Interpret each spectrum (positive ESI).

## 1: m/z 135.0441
79.055 28 C6H7+ (C2O2 lost)
89.039 48 C7H5+ (CH2O2 lost)
91.054 14 C7H7+ (CO2 lost)
93.070 50
95.049 11
105.070 8
107.049 19 C7H7O+ (CO lost)
107.086 90
109.065 5
117.034 29 C8H5O+ (H2O lost)
119.085 5
135.044 100 precursor
What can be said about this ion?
Ion C8H7O2+, likely [M+H]+ of C8H6O2; structure open. Retention time: 510 s.
Chance of each structure for C8H6O2 [M+H]+: Phthalide, O=C1OCc2ccccc21: 5%; cycloocta-2,5,7-triene-1,4-dione, O=c1ccccc(=O)cc1: 5%; 4H-1-benzofuran-2-one, O=C1C=C2CC=CC=C2O1: 4%; Phthalaldehyde, O=Cc1ccccc1C=O: 3%; other: 83%

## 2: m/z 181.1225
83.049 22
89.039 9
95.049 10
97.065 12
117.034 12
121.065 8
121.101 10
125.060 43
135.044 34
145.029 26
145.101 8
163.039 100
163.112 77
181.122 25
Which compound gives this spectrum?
Composition C11H17O2+; not identified further. Retention time: 514 s.

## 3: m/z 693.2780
172.040 11 C10H6NO2+
204.066 26 C11H10NO3+
214.087 5 C13H12NO2+
255.113 5 C15H15N2O2+
259.108 67 C14H15N2O3+
273.123 6 C15H17N2O3+
301.118 72 C16H17N2O4+
319.129 100 C16H19N2O5+
337.140 18 C16H21N2O6+
What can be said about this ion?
Ion C35H41N4O11+, likely [M+H]+ of C35H40N4O11; structure open. Retention time: 504 s.

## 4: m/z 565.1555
89.060 99 C4H9O2+
133.086 61 C6H13O3+
149.060 45 C9H9O2+
177.055 45 C10H9O3+
209.081 100 C11H13O4+
295.060 43 C17H11O5+
307.060 34 C18H11O5+
325.071 54 C18H13O6+
337.071 33 C19H13O6+
349.071 38
379.082 52
391.082 36
409.092 50
427.104 47 C22H19O9+
Identity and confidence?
[M+H]+ of C26H28O14; a weak lead is Schaftoside, O=c1cc(-c2ccc(O)cc2)oc2c(C3OCC(O)C(O)C3O)c(O)c(C3OC(CO)C(O)C(O)C3O)c(O)c12 or something close to it. Retention time: 501 s.

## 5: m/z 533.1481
227.053 55 C8H12NaO6+
329.085 100 C12H18NaO9+
533.148 70 precursor
Identity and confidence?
Ion C20H30NaO15+, likely [M+Na]+ of C20H30O15; structure open. Class: Carboxylic acids and derivatives. Retention time: 493 s.
Chance of each structure for C20H30O15 [M+Na]+: CC(=O)OCC1OC(OC2(COC(C)=O)OC(CO)C(O)C2O)C(OC(C)=O)C(O)C1OC(C)=O: 11%; CC(=O)OCC1OC(OC2(COC(C)=O)OC(CO)C(O)C2O)C(OC(C)=O)C(OC(C)=O)C1O: 11%; other: 78%

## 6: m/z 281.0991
120.066 9 C4H10NO3+
122.060 5 C7H8NO+
136.062 100 C5H6N5+
162.041 66 C6H4N5O+
236.128 7
264.160 52
281.100 7 precursor
What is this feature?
[M+H]+ of C10H12N6O4; best candidate, uncertain: 3-hydroxy-2-(7H-purin-6-ylcarbamoylamino)butanoic acid, CC(O)C(NC(=O)Nc1ncnc2nc[nH]c12)C(=O)O. Retention time: 479 s.
Chance of each structure for C10H12N6O4 [M+H]+: 3-hydroxy-2-(7H-purin-6-ylcarbamoylamino)butanoic acid, CC(O)C(NC(=O)Nc1ncnc2nc[nH]c12)C(=O)O: 63%; other: 37%

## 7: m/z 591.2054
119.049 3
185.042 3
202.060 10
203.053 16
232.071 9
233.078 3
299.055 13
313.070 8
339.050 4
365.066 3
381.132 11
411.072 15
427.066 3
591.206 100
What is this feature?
Unknown. Retention time: 495 s.

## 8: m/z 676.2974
91.054 7 C7H7+
93.034 14 C6H5O+
93.070 5 C7H9+
103.054 4 C8H7+
106.041 19 C7H6O+•
121.065 25 C8H9O+
125.060 9 C7H9O2+
149.060 51 C9H9O2+
153.091 16 C9H13O2+
167.071 5 C9H11O3+
177.055 32 C10H9O3+
181.086 29 C10H13O3+
209.081 100 C11H13O4+
387.144 14 C21H23O7+
Which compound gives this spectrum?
Ion C34H46NO13+, likely [M+NH4]+ of C34H42O13; structure open. Retention time: 487 s.

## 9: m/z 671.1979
137.060 32 C8H9O2+
294.052 6
295.060 6 C17H11O5+
322.047 11 C18H10O6+•
339.051 7 C18H11O7+
340.059 11 C18H12O7+•
355.082 100 C19H15O7+
491.134 16 C27H23O9+
509.145 57 C27H25O10+
What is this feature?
Ion C33H35O15+, likely [M+H]+ of C33H34O15; structure open. Retention time: 522 s.

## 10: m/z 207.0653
85.029 28 C4H5O2+
91.054 81 C7H7+ benzyl/tropylium
95.086 32
119.049 100 C8H7O+ (C3H4O3 lost)
119.086 33 C9H11+ (C2O4 lost)
123.081 26 C8H11O+ (C3O3 lost)
123.117 27
147.044 90 C9H7O2+ coumaroyl acylium
147.117 29
149.096 30
175.039 92 C10H7O3+ (CH4O lost)
189.128 32
192.042 36 C10H8O4+•
207.066 67 precursor
Best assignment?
Likely Sinapic acid, COc1cc(C=CC(=O)O)cc(OC)c1O (C11H12O5, [M+H-H2O]+). Retention time: 496 s.
Chance of each structure for C11H12O5 [M+H-H2O]+: Sinapic acid, COc1cc(C=CC(=O)O)cc(OC)c1O: 78%; other: 22%

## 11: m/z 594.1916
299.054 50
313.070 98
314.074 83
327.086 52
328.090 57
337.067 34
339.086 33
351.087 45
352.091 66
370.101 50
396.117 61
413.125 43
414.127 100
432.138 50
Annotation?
Ion C28H33O14+, likely [M+H]+ of C28H32O14; structure open. Class: Flavonoids. The selected precursor is its M+1 isotope peak. Retention time: 529 s.

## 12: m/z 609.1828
71.050 27 C4H7O+
85.029 31 C4H5O2+
313.070 100 C17H13O6+
327.051 17 C17H11O7+
328.058 12 C17H12O7+•
339.087 15 C19H15O6+
343.082 100 C18H15O7+
353.103 13 C20H17O6+
367.082 58 C20H15O7+
397.093 30 C21H17O8+
409.093 22
427.103 24 C22H19O9+
445.114 40 C22H21O10+
463.124 40 C22H23O11+
Best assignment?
[M+H]+ of C28H32O15; a weak lead is COc1cc(-c2cc(=O)c3c(O)c(C4OC(CO)C(O)C(O)C4OC4OC(C)C(O)C(O)C4O)c(O)cc3o2)ccc1O or something close to it. Class: Flavonoids. Retention time: 509 s.
Chance of each structure for C28H32O15 [M+H]+: COc1cc(-c2cc(=O)c3c(O)c(C4OC(CO)C(O)C(O)C4OC4OC(C)C(O)C(O)C4O)c(O)cc3o2)ccc1O: 8%; COc1ccc(-c2cc(=O)c3c(O)c(C4OC(CO)C(O)C(O)C4OC4OC(C)C(O)C(O)C4O)c(O)cc3o2)cc1O (in silico): 5%; COc1cc2oc(-c3ccc(O)c(O)c3)cc(=O)c2c(O)c1C1OC(CO)C(O)C(O)C1OC1OC(C)C(O)C(O)C1O: 3%; other: 84%

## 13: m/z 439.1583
81.034 7 C5H5O+
136.062 82
137.067 13
203.053 15 C6H12NaO6+
290.186 7
395.168 19 C18H28NaO8+ (CO2 lost)
421.148 100 C19H26NaO9+ (H2O lost)
439.156 41 precursor
Best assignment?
Ion C19H28NaO10+, likely [M+Na]+ of C19H28O10; structure open. Another ion of the same compound would help confirm this. Retention time: 493 s.

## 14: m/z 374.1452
85.029 11 C4H5O2+
117.034 5 C8H5O+
145.029 30 C9H5O2+
177.055 100 C10H9O3+
195.065 38 C10H11O4+
What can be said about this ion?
[M+NH4]+ of C16H20O9; a weak lead is COc1cc(C=CC(=O)O)ccc1OC1OC(CO)C(O)C(O)C1O or something close to it. Class: Organooxygen compounds. Retention time: 492 s.
Chance of each structure for C16H20O9 [M+NH4]+: COc1cc(C=CC(=O)O)ccc1OC1OC(CO)C(O)C(O)C1O: 61%; Feruloyl Hexoside, COc1cc(C=CC(=O)OC2OC(CO)C(O)C(O)C2O)ccc1O: 12%; other: 27%

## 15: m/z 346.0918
81.034 13 C5H5O+
113.000 18 CH6O4P+
136.062 100 C5H6N5+
What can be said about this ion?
[M+H]+ of C11H16N5O6P; a weak lead is COP(=O)(O)OC1CC(n2cnc3c(N)ncnc32)OC1CO or something close to it. Retention time: 491 s.
Chance of each structure for C11H16N5O6P [M+H]+: COP(=O)(O)OC1CC(n2cnc3c(N)ncnc32)OC1CO: 41%; COP(=O)(O)OCC1OC(n2cnc3c(N)ncnc32)CC1O: 6%; other: 53%

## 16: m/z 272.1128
81.034 10 C5H5O+
99.044 14 C5H7O2+
117.055 10 C5H9O3+
120.045 32 C7H6NO+
122.060 14 C7H8NO+
132.045 100 C8H6NO+
134.060 12 C8H8NO+
150.055 74 C8H8NO2+
172.076 21 C11H10NO+
200.071 15 C12H10NO2+ (H8O4 lost)
218.082 52 C12H12NO3+ (3 H2O lost)
236.092 11 C12H14NO4+ (2 H2O lost)
254.102 18 C12H16NO5+ (H2O lost)
272.113 71 precursor
What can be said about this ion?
Likely O=C(O)c1ccccc1NCC(O)C(O)C(O)CO (C12H17NO6, [M+H]+). Class: Benzene and substituted derivatives. Retention time: 496 s.
Chance of each structure for C12H17NO6 [M+H]+: O=C(O)c1ccccc1NCC(O)C(O)C(O)CO: 70%; other: 30%

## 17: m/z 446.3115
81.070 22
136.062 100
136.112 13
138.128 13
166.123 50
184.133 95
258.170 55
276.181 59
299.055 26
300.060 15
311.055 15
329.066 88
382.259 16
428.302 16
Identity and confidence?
Neutral losses: H2O to 428.302. By mass alone: 166.123 C10H16NO+, 138.128 C9H16N+, 136.112 C9H14N+, 136.062 C5H6N5+, 81.070 C6H9+. Often a marker: 136.062 (protonated adenine); isomers are possible. Retention time: 521 s.

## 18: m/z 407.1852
76.022 25 C2H6NS+
81.034 26 C5H5O+
83.086 15 C6H11+
91.054 7 C7H7+
95.049 11 C6H7O+
111.081 7 C7H11O+
116.017 11 C4H6NOS+
144.012 7 C5H6NO2S+
157.101 9 C12H13+
162.022 27 C5H8NO3S+
175.112 11 C12H15O+
179.049 42
193.123 43 C12H17O2+
211.133 100 C12H19O3+
Best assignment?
Best ion formula, uncertain: C17H31N2O7S+. Retention time: 484 s.

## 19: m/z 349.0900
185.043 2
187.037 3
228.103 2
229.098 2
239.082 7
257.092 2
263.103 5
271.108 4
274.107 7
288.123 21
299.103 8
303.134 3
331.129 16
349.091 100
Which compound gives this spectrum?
Composition C15H18NaO8+; not identified further. This scan alone may not settle the call. Retention time: 486 s.

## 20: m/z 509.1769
255.077 4 C14H11N2O3+
283.108 8 C16H15N2O3+
311.102 24 C17H15N2O4+
329.113 46 C17H17N2O5+
347.125 100 C17H19N2O6+
What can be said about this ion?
Ion C23H29N2O11+, likely [M+H]+ of C23H28N2O11; structure open. Retention time: 515 s.

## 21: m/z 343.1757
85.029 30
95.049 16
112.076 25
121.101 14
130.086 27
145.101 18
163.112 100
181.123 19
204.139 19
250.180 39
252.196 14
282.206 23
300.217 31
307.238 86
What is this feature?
Ion C17H27O7+, likely [M+H]+ of C17H26O7; structure open. Some main peaks are unassigned, so the spectrum may be mixed. Retention time: 486 s.

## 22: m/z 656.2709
137.060 11 C8H9O2+
161.060 12 C10H9O2+
167.071 9 C9H11O3+
177.055 14 C10H9O3+
193.086 10 C11H13O3+
234.068 14 C16H10O2+•
241.086 30 C15H13O3+
249.091 22 C17H13O2+
263.070 11 C17H11O3+
269.081 21 C16H13O4+
277.086 18 C18H13O3+
301.107 32 C17H17O5+
307.096 15 C19H15O4+
353.103 100 C20H17O6+
Which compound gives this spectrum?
Ion C34H42NO12+, likely [M+NH4]+ of C34H38O12; structure open. Retention time: 503 s.

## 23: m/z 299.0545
135.044 2 C8H7O2+
137.024 6 C7H5O3+
141.018 5 C6H5O4+
165.019 19 C8H5O4+
183.029 24 C8H7O5+
299.055 100 precursor
Annotation?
Best ion formula, uncertain: C16H11O6+. Retention time: 527 s.

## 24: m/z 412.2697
86.060 34 C4H8NO+
87.044 25 C4H7O2+
88.076 14 C4H10NO+
156.102 81 C8H14NO2+
174.113 100 C8H16NO3+
299.055 14
339.087 5
395.075 9
Best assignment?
Best ion formula, uncertain: C22H38NO6+. Retention time: 526 s.

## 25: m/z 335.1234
198.092 11 C13H12NO+
201.102 7 C12H13N2O+
215.118 19 C13H15N2O+
226.087 7 C14H12NO2+
227.082 7 C13H11N2O2+
229.097 18 C13H13N2O2+
243.113 42 C14H15N2O2+ (C2H4O4 lost)
245.092 14 C13H13N2O3+ (C3H6O3 lost)
257.092 12 C14H13N2O3+ (C2H6O3 lost)
271.108 100 C15H15N2O3+ (CH2O2 + H2O lost)
287.102 11 C15H15N2O4+ (CH4O2 lost)
289.118 10 C15H17N2O4+ (CH2O2 lost)
299.102 21 C16H15N2O4+ (2 H2O lost)
317.113 13 C16H17N2O5+ (H2O lost)
Annotation?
Ion C16H19N2O6+, likely [M+H]+ of C16H18N2O6; structure open. Retention time: 496 s.

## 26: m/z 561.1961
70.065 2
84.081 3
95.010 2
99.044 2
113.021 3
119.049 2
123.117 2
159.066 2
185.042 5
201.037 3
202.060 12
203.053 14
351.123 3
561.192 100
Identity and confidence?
By mass alone: 123.117 C9H15+, 99.044 C5H7O2+, 84.081 C5H10N+, 70.065 C4H8N+. Often a marker: 84.081 (lysine or pipecolate immonium); isomers are possible. Retention time: 499 s.

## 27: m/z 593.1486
301.070 23 C16H13O6+
313.070 100 C17H13O6+
327.086 67 C18H15O6+
329.065 16 C17H13O7+
336.063 29 C19H12O6+•
339.087 22 C19H15O6+
341.102 17 C19H17O6+
351.087 58 C20H15O6+
353.102 19 C20H17O6+
357.097 23 C19H17O7+
369.097 45 C20H17O7+
395.113 53 C22H19O7+
413.124 90 C22H21O8+
431.134 43 C22H23O9+
Identity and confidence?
Best ion formula, uncertain: C27H29O15+. This scan alone may not settle the call. Retention time: 524 s.

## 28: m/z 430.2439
81.070 16 C6H9+
84.081 13 C5H10N+ tetrahydropyridinium (piperidine type)
99.044 21 C5H7O2+
102.091 14 C5H12NO+
115.039 22 C5H7O3+
123.117 28 C9H15+
159.066 40 C7H11O4+
176.092 5 C7H14NO4+
216.124 100 C10H18NO4+
430.245 36 precursor
Which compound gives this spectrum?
Likely COC(=O)CCC(=O)OCCN1C(C)(C)CC(OC(=O)CCC(=O)OC)CC1(C)C (C21H35NO8, [M+H]+). Class: Carboxylic acids and derivatives. Retention time: 495 s.
Chance of each structure for C21H35NO8 [M+H]+: COC(=O)CCC(=O)OCCN1C(C)(C)CC(OC(=O)CCC(=O)OC)CC1(C)C: 77%; other: 23%

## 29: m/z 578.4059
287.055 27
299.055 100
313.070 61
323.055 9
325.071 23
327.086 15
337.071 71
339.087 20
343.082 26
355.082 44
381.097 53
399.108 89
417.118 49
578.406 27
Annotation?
Best ion formula, uncertain: C33H56NO7+. Some main peaks are unassigned, so the spectrum may be mixed. Retention time: 514 s.

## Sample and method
Source given for the study: Solanum lycopersicum
Instrument: Q Exactive
This injection: method: Scherzo column, positive ESI, Q Exactive; material: soil; extract: methanol-water (1:1)
Dataset: Tomato Endophyte Positive Mode
